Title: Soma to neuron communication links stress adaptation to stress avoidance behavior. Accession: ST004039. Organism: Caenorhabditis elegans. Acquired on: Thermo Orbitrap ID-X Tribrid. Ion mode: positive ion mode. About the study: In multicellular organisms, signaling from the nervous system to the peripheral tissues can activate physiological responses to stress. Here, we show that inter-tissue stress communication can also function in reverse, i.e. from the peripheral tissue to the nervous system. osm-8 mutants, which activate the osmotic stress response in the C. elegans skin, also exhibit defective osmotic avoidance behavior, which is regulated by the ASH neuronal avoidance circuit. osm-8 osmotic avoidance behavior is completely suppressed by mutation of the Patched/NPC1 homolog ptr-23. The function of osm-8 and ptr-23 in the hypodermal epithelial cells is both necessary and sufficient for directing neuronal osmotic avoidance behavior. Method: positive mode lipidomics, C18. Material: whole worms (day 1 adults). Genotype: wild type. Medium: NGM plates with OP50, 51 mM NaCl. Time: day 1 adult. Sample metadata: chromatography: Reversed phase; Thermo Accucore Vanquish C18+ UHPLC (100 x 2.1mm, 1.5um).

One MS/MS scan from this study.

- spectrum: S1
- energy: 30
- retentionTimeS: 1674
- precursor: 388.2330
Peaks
59.1621 (131)
88.1120 (999) C5H14N+
97.0650 (147) C6H9O+
126.7962 (137)
END
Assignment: Tentative composition C19H34NO7+. A better scan would help confirm this. Confidence 0.88. The spectrum may be mixed.
